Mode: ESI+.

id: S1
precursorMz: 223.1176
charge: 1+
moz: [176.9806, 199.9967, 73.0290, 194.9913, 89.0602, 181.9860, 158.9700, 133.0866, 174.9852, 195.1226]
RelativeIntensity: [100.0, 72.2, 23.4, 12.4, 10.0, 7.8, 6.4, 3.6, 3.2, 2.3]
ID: Ion formula C9H19O6+; adduct and structure open. Some main peaks are unassigned, so the spectrum may be mixed. Observed at 4.1 min.

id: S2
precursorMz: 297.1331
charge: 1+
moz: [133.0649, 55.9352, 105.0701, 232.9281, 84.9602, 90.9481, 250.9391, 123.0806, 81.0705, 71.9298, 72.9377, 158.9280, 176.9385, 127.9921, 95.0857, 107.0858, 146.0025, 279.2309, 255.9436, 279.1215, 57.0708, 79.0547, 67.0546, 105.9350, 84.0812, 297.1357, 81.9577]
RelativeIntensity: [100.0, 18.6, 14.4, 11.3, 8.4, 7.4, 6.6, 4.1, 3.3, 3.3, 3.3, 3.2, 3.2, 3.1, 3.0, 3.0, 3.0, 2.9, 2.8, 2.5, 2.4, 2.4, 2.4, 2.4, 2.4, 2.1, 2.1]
ann: ["C9H9O+", null, "C8H9+", null, null, null, null, "C8H11O+", null, null, null, null, null, null, null, null, null, null, null, null, null, null, null, null, null, "precursor", null]
ID: Ion C15H21O6+, likely [M+H]+ of C15H20O6; structure open. Observed at 4.2 min.

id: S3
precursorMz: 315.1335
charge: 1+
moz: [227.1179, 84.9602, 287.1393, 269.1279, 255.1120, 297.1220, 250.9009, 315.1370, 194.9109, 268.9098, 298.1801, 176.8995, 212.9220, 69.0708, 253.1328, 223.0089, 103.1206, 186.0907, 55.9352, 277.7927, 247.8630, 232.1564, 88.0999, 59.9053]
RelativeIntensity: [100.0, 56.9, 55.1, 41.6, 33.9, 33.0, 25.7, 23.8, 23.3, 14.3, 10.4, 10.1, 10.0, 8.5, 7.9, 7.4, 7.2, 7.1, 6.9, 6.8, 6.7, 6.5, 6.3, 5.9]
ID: Ion C17H19N2O4+, likely [M+H]+ of C17H18N2O4; structure open. Observed at 4.4 min.

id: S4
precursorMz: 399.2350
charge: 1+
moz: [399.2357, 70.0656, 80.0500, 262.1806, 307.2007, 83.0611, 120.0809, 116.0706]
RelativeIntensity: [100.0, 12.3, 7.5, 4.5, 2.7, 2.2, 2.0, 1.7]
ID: Low-mass fragments fit 120.0809 C8H10N+, 116.0706 C5H10NO2+, 83.0611 C4H7N2+, 80.0500 C5H6N+, 70.0656 C4H8N+. Candidate ion formulas, none certain: C17H31N6O5+ (100% of fragment height). Observed at 4.0 min.

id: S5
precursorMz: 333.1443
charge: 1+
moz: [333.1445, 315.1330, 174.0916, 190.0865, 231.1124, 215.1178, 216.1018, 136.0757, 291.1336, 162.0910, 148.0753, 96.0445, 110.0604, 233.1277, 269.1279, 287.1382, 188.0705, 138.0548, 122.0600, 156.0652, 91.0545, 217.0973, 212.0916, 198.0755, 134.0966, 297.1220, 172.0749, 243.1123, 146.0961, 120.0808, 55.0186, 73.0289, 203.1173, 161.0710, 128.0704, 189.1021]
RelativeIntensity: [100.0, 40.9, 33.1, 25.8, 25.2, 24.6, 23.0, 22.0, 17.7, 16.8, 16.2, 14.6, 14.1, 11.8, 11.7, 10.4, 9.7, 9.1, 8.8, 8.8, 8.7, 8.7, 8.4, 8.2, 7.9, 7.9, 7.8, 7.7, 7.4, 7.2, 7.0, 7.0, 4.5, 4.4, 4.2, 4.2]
ann: ["precursor", null, "C11H12NO+", "C11H12NO2+", "C13H15N2O2+", "C13H15N2O+", "C13H14NO2+", "C8H10NO+", "C15H19N2O4+", "C10H12NO+", "C9H10NO+", "C5H6NO+", "C6H8NO+", null, null, null, "C11H10NO2+", "C7H8NO2+", "C7H8NO+", "C7H10NO3+", "C7H7+", "C12H13N2O2+", "C10H14NO4+", null, "C9H12N+", null, null, null, "C10H12N+", "C8H10N+", "C3H3O+", "C3H5O2+", null, "C9H9N2O+", "C6H10NO2+", "C11H13N2O+"]
ID: Ion formula probably C17H21N2O5+. Observed at 4.2 min.

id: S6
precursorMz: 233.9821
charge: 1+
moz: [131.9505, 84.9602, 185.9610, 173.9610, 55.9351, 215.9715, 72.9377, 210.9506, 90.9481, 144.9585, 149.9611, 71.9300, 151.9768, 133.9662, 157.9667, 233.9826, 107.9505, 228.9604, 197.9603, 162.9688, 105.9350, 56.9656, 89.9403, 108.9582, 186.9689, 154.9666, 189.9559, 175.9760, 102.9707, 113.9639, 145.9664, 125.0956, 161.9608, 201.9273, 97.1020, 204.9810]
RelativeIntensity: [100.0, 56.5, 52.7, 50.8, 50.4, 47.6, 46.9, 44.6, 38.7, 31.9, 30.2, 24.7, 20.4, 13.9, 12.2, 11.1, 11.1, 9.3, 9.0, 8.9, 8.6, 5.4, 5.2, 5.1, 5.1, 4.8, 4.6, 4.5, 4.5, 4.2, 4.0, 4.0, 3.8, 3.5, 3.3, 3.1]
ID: Likely inorganic or metal-containing ion. Observed at 4.2 min.

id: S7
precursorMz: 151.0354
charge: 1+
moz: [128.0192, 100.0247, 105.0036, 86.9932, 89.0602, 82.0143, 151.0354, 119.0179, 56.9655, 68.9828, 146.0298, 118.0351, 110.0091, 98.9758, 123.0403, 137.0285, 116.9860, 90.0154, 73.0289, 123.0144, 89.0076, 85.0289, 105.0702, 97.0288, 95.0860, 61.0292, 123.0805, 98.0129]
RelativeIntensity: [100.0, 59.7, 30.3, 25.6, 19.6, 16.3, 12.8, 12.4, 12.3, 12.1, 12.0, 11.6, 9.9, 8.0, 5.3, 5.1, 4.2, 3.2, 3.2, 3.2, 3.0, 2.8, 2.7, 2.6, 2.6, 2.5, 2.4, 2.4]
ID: Likely magnesium adduct ion: MgC5H7N2O2+. Observed at 4.0 min.

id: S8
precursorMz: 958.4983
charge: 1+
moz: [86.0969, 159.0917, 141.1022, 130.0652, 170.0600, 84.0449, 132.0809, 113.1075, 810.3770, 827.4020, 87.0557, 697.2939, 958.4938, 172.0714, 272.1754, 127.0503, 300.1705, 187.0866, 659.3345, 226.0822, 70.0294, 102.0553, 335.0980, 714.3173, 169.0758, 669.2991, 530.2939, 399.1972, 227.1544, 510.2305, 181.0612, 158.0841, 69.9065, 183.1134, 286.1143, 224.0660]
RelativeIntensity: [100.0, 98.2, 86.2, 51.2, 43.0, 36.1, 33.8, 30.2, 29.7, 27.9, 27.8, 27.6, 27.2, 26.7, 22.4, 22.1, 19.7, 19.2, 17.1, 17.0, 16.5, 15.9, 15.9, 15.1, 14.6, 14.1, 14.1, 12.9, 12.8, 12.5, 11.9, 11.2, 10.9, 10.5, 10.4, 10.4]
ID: Low-mass fragments fit 172.0714 C6H10N3O3+, 159.0917 C10H11N2+, 132.0809 C9H10N+, 130.0652 C9H8N+, 127.0503 C5H7N2O2+, 113.1075 C6H13N2+, 102.0553 C4H8NO2+, 87.0557 C3H7N2O+, 86.0969 C5H12N+, 84.0449 C4H6NO+, 70.0294 C3H4NO+. Observed at 4.0 min.

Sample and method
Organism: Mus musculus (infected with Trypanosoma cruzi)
Instrument: Q Exactive
Preparation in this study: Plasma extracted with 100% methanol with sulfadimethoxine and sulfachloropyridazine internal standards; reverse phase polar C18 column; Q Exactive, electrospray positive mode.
Treatment: carnitine
Material: blood plasma
Latitude and longitude as deposited: 35.19 N, 97.44 W
Extract: methanol (100%)
Health: acute Chagas disease
Method: polar C18, positive mode, Q Exactive
Project: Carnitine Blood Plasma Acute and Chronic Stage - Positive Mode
